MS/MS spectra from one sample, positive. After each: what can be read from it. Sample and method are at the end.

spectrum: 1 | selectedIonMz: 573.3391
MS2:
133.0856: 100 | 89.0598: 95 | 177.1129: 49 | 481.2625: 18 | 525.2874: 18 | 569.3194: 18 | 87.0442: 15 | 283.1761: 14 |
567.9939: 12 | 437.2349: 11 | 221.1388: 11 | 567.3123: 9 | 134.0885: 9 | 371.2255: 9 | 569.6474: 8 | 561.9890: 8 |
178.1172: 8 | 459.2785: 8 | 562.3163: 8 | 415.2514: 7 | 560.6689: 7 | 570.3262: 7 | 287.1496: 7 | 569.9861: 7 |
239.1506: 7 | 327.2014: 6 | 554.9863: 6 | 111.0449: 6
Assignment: By mass alone: 89.0598 C4H9O2+, 87.0442 C4H7O2+. Possible markers: 89.0598 (polyethylene glycol unit). It comes off at 3.8 min.

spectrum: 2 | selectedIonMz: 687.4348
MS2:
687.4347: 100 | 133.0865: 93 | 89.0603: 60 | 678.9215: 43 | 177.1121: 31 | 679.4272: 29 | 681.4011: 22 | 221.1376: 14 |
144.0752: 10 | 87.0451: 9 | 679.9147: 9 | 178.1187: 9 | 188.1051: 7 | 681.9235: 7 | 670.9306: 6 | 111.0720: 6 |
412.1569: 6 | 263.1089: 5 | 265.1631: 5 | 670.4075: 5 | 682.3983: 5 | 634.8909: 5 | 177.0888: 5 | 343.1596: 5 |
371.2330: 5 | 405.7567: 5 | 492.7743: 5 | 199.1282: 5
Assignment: By mass alone: 89.0603 C4H9O2+. Possible markers: 89.0603 (polyethylene glycol unit). It comes off at 3.9 min.

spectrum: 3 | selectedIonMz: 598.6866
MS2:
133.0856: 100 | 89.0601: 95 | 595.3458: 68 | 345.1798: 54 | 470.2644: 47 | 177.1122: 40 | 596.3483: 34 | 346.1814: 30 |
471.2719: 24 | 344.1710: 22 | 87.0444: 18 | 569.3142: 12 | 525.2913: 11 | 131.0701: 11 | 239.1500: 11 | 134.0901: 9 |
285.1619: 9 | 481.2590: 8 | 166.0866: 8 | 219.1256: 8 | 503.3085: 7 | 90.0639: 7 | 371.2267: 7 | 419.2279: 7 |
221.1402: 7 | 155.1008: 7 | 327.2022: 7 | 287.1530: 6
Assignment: By mass alone: 166.0866 C9H12NO2+, 131.0701 C6H11O3+, 89.0601 C4H9O2+, 87.0444 C4H7O2+. Possible markers: 89.0601 (polyethylene glycol unit). It comes off at 3.9 min.

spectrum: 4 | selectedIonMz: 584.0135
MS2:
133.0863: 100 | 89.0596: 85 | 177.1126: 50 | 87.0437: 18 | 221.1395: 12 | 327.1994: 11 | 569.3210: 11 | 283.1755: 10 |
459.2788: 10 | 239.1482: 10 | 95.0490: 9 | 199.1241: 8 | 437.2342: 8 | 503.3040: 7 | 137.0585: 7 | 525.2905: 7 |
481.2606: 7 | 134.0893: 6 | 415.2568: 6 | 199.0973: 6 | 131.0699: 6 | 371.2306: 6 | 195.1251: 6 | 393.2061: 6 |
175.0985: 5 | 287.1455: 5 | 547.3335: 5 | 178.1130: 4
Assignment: By mass alone: 95.0490 C6H7O+, 89.0596 C4H9O2+, 87.0437 C4H7O2+. Possible markers: 89.0596 (polyethylene glycol unit). It comes off at 3.9 min.

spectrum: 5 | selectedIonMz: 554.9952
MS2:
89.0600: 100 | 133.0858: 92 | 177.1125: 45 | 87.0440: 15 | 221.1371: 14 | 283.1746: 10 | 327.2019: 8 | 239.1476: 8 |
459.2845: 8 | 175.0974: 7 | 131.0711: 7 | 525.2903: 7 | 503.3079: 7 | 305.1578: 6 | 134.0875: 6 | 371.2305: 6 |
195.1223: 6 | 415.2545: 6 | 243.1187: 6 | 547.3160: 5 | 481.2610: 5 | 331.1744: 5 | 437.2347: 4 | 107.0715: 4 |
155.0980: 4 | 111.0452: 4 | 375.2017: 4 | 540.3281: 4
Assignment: By mass alone: 89.0600 C4H9O2+, 87.0440 C4H7O2+. Possible markers: 89.0600 (polyethylene glycol unit). It comes off at 3.8 min.

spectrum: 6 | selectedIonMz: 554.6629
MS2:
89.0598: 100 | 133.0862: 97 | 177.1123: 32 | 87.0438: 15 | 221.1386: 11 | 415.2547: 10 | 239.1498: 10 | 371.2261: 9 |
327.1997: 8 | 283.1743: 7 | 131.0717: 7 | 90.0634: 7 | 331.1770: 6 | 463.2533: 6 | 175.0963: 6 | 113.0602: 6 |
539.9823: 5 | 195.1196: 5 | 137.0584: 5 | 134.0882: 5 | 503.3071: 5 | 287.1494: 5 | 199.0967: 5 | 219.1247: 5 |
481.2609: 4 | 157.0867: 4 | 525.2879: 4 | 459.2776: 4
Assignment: By mass alone: 113.0602 C6H9O2+, 89.0598 C4H9O2+, 87.0438 C4H7O2+. Possible markers: 89.0598 (polyethylene glycol unit). It comes off at 3.8 min.

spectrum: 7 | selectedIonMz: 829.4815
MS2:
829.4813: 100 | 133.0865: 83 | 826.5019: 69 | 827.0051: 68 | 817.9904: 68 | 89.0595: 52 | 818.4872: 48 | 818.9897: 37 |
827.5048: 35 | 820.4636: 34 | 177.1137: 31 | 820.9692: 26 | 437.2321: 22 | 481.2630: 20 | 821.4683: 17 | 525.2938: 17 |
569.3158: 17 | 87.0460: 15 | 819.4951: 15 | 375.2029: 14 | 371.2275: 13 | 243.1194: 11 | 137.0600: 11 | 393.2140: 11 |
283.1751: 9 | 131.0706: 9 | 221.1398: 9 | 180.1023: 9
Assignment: By mass alone: 137.0600 C8H9O2+, 131.0706 C6H11O3+, 89.0595 C4H9O2+. Possible markers: 89.0595 (polyethylene glycol unit). It comes off at 3.8 min.

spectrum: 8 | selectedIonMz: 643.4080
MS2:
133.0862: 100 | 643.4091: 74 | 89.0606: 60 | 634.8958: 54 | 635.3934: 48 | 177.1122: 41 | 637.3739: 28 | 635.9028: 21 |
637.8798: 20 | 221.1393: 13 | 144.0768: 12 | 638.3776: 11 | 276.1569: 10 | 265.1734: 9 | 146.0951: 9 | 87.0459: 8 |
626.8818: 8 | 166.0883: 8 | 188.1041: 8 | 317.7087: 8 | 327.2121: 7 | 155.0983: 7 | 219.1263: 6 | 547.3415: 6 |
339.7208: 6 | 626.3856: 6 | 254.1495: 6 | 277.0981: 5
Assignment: By mass alone: 144.0768 C5H10N3O2+. It comes off at 3.8 min.

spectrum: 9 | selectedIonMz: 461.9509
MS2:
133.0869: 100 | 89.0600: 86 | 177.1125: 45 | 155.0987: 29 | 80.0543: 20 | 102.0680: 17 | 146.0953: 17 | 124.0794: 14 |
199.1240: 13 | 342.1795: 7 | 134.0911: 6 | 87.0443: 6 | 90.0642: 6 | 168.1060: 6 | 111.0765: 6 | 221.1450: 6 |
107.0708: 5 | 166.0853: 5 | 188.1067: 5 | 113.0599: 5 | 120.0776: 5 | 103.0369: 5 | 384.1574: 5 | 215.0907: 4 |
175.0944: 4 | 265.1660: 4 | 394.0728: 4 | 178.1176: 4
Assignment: By mass alone: 107.0708 C4H11O3+, 89.0600 C4H9O2+, 87.0443 C4H7O2+. Possible markers: 89.0600 (polyethylene glycol unit). It comes off at 3.9 min.

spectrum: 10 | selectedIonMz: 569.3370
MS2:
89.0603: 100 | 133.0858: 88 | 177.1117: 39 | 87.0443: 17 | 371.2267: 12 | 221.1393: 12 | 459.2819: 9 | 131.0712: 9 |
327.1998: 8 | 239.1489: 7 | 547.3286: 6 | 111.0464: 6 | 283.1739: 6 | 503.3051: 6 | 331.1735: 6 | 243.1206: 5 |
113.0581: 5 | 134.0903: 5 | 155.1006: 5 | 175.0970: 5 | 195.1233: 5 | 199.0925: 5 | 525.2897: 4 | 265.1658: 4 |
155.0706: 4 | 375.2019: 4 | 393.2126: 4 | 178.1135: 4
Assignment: By mass alone: 89.0603 C4H9O2+, 87.0443 C4H7O2+. Possible markers: 89.0603 (polyethylene glycol unit). It comes off at 3.9 min.

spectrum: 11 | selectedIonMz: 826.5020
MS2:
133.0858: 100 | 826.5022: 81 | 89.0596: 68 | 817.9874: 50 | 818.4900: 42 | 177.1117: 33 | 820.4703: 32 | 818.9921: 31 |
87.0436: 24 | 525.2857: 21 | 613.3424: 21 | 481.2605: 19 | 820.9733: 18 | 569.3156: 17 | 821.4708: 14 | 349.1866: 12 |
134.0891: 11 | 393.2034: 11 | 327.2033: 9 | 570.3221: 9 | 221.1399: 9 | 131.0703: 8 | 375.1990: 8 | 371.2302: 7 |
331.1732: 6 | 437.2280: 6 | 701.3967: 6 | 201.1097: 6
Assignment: By mass alone: 131.0703 C6H11O3+, 89.0596 C4H9O2+, 87.0436 C4H7O2+. Possible markers: 89.0596 (polyethylene glycol unit). It comes off at 3.8 min.

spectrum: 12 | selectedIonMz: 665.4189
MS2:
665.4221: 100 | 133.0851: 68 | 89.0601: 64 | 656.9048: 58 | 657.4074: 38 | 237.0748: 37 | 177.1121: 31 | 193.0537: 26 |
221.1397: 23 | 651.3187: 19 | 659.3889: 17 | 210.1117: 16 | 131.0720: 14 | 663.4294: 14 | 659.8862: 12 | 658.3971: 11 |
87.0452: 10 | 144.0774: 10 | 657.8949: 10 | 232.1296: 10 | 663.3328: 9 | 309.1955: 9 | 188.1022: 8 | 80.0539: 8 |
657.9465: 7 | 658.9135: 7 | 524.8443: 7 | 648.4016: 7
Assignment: By mass alone: 89.0601 C4H9O2+. Possible markers: 89.0601 (polyethylene glycol unit). It comes off at 3.9 min.

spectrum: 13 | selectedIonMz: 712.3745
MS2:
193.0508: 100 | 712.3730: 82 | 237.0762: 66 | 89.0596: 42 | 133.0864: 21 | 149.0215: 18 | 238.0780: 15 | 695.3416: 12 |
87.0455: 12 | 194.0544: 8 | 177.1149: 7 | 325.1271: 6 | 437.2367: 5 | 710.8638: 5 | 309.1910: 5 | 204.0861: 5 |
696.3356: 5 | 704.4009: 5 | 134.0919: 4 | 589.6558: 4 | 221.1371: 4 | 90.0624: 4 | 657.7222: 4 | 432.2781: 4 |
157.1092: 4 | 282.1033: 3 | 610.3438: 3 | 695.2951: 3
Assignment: Best ion formula, uncertain: C32H58NO16+. This scan alone may not settle the call. It comes off at 3.9 min.

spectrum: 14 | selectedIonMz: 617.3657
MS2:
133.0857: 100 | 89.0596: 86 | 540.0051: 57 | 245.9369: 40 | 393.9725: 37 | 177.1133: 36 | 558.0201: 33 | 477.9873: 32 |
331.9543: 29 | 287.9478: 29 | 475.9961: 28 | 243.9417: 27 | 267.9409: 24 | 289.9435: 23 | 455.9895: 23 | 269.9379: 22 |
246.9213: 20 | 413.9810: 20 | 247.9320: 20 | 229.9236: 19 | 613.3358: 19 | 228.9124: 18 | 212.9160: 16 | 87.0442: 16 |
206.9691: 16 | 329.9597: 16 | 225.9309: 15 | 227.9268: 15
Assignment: By mass alone: 89.0596 C4H9O2+, 87.0442 C4H7O2+. Possible markers: 89.0596 (polyethylene glycol unit). It comes off at 3.9 min.

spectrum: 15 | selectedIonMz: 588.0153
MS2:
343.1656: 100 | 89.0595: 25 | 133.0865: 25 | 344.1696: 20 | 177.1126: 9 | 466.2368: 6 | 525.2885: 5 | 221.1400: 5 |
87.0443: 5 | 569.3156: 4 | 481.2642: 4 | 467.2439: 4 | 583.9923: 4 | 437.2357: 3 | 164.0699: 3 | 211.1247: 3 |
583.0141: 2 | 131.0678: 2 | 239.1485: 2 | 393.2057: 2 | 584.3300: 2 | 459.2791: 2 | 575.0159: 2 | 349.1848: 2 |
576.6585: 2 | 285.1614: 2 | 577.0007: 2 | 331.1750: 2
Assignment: By mass alone: 89.0595 C4H9O2+. Possible markers: 89.0595 (polyethylene glycol unit). It comes off at 3.9 min.

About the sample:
Source: Homo sapiens
Instrument: maXis
Study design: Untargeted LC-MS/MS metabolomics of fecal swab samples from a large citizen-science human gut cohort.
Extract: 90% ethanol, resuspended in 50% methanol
Material: feces
Clinical group: unhealthy (not otherwise specified)
Dataset: AmericanGut3K dataset
